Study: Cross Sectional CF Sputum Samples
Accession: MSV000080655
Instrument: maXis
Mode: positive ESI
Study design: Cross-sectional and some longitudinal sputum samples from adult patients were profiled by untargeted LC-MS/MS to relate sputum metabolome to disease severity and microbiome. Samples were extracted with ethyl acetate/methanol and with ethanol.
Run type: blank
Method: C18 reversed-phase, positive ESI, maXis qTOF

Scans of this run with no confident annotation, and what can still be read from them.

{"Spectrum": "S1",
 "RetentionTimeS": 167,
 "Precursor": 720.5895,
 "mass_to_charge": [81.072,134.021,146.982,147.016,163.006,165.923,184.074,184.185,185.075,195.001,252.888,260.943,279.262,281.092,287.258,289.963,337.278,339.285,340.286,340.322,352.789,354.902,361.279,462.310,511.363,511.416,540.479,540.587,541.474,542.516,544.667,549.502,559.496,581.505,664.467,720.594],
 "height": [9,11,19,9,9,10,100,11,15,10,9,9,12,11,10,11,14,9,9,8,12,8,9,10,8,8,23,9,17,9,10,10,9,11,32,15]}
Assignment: Likely the lipid PC O-32:0 (C40H82NO7P, [M+H]+).

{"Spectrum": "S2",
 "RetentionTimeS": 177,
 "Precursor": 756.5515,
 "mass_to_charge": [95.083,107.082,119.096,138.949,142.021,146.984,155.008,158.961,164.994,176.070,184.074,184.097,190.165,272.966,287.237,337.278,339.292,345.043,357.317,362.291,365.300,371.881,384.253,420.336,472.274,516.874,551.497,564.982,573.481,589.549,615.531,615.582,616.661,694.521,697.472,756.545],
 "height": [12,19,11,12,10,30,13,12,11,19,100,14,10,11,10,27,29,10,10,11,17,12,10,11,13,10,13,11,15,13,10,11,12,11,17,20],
 "label": ["","","","","","","","","C4H6O5P+","C10H10NO2+","","C9H14NO3+","","","C20H31O+","C24H35N+•","C24H37N+•","","C25H41O+","C19H40NO5+","","","","","","","","","","","C40H71O4+ (C2H8NO4P lost)","","","","","C42H79NO8P+ (precursor)"]}
Assignment: Tentative composition C42H79NO8P+. (p = 0.57)

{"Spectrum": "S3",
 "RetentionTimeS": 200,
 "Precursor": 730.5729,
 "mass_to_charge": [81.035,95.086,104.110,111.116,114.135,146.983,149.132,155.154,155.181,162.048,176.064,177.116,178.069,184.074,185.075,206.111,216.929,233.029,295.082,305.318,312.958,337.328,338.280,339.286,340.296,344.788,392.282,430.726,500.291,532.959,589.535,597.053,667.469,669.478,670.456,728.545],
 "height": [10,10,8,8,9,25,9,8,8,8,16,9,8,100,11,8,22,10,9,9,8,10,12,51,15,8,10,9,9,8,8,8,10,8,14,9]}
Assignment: Tentative composition C41H81NO7P+. This scan alone may not settle the call.

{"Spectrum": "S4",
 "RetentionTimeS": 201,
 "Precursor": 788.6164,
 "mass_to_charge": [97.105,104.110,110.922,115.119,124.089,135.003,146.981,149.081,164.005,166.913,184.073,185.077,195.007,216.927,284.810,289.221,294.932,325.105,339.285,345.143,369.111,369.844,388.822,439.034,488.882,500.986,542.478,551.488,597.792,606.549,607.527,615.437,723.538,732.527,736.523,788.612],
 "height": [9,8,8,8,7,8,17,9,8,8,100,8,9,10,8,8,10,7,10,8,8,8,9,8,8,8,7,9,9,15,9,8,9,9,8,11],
 "label": ["","","","","","","","C6H13O4+","","","","","","","","","","","","","","","","","","","C32H64NO5+","","","C38H72NO4+ (C6H15O4P lost)","C38H71O5+ (C6H16NO3P lost)","C34H64O7P+ (C10H23NO lost)","","","","C44H87NO8P+ (precursor)"]}
Assignment: Likely the lipid PC 36:1 (C44H86NO8P, [M+H]+). (p = 0.74)

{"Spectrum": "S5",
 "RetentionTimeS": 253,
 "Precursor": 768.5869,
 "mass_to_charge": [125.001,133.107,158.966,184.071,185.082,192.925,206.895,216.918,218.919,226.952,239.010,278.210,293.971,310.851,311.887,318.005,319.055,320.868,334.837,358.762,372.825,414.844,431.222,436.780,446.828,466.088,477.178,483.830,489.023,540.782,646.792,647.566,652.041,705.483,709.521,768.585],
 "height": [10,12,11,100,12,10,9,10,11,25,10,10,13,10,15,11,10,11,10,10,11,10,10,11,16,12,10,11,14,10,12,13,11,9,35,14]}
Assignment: Tentative composition C44H83NO7P+.
